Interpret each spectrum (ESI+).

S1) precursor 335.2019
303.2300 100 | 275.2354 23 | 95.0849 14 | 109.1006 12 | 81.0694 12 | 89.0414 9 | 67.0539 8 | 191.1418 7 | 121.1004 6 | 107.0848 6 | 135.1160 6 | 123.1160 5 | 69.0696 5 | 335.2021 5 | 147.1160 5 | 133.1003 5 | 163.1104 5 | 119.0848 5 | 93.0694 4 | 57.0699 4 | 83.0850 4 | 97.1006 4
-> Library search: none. Tentative formulas, best first: C20H31O2S+, score 0.49. By mass alone: 135.1160 C10H15+, 123.1160 C9H15+, 121.1004 C9H13+, 109.1006 C8H13+, 107.0848 C8H11+, 95.0849 C7H11+, 81.0694 C6H9+, 69.0696 C5H9+, 67.0539 C5H7+. Elutes at 649 s.

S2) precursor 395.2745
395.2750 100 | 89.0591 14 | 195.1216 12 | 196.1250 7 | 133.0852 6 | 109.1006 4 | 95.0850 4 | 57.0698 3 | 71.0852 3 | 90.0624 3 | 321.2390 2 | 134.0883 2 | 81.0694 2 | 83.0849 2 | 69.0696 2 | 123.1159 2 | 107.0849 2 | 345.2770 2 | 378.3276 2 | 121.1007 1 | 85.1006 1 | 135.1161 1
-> Tentatively the lipid MG 18:1;O (C21H40O5, [M+Na]+). Estimated probability 0.54. Elutes at 650 s.
Annotated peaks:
- 395.2750: precursor
- 321.2390: C18H34NaO3+ (C3H6O2 lost)
- 195.1216: C8H19O5+
- 135.1161: C10H15+
- 123.1159: C9H15+
- 121.1007: C9H13+
- 109.1006: C8H13+
- 107.0849: C8H11+
- 95.0850: C7H11+
- 85.1006: C6H13+
- 83.0849: C6H11+
- 81.0694: C6H9+
- 71.0852: C5H11+
- 69.0696: C5H9+
- 57.0698: C4H9+

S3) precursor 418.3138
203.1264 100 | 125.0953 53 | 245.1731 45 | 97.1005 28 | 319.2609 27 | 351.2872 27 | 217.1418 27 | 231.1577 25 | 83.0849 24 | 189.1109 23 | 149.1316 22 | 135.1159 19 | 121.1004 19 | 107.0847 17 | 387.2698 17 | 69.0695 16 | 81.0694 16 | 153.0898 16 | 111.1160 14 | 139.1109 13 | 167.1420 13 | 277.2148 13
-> Likely formula C22H40O6 ([M+NH4]+, ion C22H44NO6+). Class: Fatty Acyls. Estimated probability 0.87. Elutes at 651 s.
Annotated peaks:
- 319.2609: C21H35O2+ (CH9NO4 lost)
- 245.1731: C13H25O4+
- 231.1577: C12H23O4+
- 217.1418: C11H21O4+
- 203.1264: C10H19O4+
- 189.1109: C9H17O4+
- 167.1420: C11H19O+
- 153.0898: C9H13O2+
- 149.1316: C11H17+
- 139.1109: C9H15O+
- 135.1159: C10H15+
- 125.0953: C8H13O+
- 121.1004: C9H13+
- 111.1160: C8H15+
- 107.0847: C8H11+
- 97.1005: C7H13+
- 83.0849: C6H11+
- 81.0694: C6H9+
- 69.0695: C5H9+

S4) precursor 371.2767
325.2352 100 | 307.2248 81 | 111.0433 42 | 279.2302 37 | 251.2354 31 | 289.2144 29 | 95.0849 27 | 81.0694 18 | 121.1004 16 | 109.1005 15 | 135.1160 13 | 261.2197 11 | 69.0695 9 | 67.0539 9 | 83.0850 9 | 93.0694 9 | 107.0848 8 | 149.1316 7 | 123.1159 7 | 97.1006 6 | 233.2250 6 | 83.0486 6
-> Likely formula C21H38O5 ([M+H]+, ion C21H39O5+). Estimated probability 0.80. Elutes at 651 s.
Annotated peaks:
- 325.2352: C19H33O4+ (C2H6O lost)
- 307.2248: C19H31O3+ (C2H8O2 lost)
- 289.2144: C19H29O2+ (C2H10O3 lost)
- 279.2302: C18H31O2+ (C3H8O3 lost)
- 261.2197: C18H29O+
- 251.2354: C17H31O+
- 233.2250: C17H29+
- 149.1316: C11H17+
- 135.1160: C10H15+
- 123.1159: C9H15+
- 121.1004: C9H13+
- 111.0433: C6H7O2+
- 109.1005: C8H13+
- 107.0848: C8H11+
- 97.1006: C7H13+
- 95.0849: C7H11+
- 93.0694: C7H9+
- 83.0850: C6H11+
- 83.0486: C5H7O+
- 81.0694: C6H9+
- 69.0695: C5H9+
- 67.0539: C5H7+

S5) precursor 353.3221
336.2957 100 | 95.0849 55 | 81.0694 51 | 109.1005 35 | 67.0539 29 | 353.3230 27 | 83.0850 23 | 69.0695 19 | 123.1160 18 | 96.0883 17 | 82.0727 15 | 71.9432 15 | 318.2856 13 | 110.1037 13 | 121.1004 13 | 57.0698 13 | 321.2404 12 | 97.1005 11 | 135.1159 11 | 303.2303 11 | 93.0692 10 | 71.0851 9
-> Best ion formula, uncertain: C22H42NO2+. The selected precursor is its M+1 isotope peak. Estimated probability 0.62. Elutes at 653 s.

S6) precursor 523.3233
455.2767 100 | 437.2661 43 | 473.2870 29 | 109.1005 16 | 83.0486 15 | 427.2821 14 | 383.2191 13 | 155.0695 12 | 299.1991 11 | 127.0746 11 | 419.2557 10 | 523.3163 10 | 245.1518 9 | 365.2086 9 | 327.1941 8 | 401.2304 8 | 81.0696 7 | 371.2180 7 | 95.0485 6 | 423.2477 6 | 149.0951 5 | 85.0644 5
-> Likely formula C29H46O8 ([M+H]+, ion C29H47O8+). Estimated probability 0.89. Elutes at 653 s.
Annotated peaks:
- 473.2870: C28H41O6+ (CH6O2 lost)
- 455.2767: C28H39O5+ (CH8O3 lost)
- 437.2661: C28H37O4+ (CH10O4 lost)
- 427.2821: C27H39O4+ (C2H8O4 lost)
- 419.2557: C28H35O3+
- 299.1991: C20H27O2+
- 245.1518: C16H21O2+
- 155.0695: C8H11O3+
- 149.0951: C10H13O+
- 127.0746: C7H11O2+
- 109.1005: C8H13+
- 95.0485: C6H7O+
- 85.0644: C5H9O+
- 83.0486: C5H7O+
- 81.0696: C6H9+

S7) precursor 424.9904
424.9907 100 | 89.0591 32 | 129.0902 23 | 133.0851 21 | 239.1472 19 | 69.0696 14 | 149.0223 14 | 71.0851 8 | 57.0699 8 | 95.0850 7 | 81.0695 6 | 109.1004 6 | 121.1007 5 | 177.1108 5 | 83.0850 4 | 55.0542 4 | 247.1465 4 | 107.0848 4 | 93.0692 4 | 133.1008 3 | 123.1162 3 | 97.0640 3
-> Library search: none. Formula: undetermined. By mass alone: 133.1008 C10H13+, 133.0851 C6H13O3+, 129.0902 C7H13O2+, 123.1162 C9H15+, 121.1007 C9H13+, 109.1004 C8H13+, 107.0848 C8H11+, 97.0640 C6H9O+, 95.0850 C7H11+, 93.0692 C7H9+, 89.0591 C4H9O2+, 83.0850 C6H11+, 81.0695 C6H9+, 71.0851 C5H11+, 69.0696 C5H9+, 57.0699 C4H9+, 55.0542 C4H7+. Commonly read as 133.0851 (polyethylene glycol unit), 89.0591 (polyethylene glycol unit), though other structures fit. Elutes at 653 s.

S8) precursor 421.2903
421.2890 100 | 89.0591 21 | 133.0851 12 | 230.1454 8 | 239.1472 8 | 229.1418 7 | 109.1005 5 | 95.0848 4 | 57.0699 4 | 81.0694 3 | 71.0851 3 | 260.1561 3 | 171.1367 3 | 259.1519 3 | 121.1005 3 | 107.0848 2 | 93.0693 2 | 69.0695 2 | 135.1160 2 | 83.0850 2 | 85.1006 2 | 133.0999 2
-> Likely formula C23H42O5 ([M+Na]+, ion C23H42NaO5+). This ion alone may not settle the call. Estimated probability 0.89. Elutes at 656 s.
Annotated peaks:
- 421.2890: precursor
- 259.1519: C13H23O5+
- 229.1418: C12H21O4+
- 171.1367: C10H19O2+
- 135.1160: C10H15+
- 133.0999: C10H13+
- 121.1005: C9H13+
- 109.1005: C8H13+
- 107.0848: C8H11+
- 95.0848: C7H11+
- 93.0693: C7H9+
- 85.1006: C6H13+
- 83.0850: C6H11+
- 81.0694: C6H9+
- 71.0851: C5H11+
- 69.0695: C5H9+
- 57.0699: C4H9+

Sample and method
Source given for the study: environmental samples
Study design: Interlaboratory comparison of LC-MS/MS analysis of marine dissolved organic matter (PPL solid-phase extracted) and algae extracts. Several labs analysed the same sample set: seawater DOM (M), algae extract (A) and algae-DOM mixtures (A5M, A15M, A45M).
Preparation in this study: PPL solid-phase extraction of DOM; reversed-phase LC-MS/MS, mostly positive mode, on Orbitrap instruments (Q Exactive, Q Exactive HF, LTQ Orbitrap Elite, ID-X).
Extract: PPL solid-phase extraction
Method: laboratory 30
Material: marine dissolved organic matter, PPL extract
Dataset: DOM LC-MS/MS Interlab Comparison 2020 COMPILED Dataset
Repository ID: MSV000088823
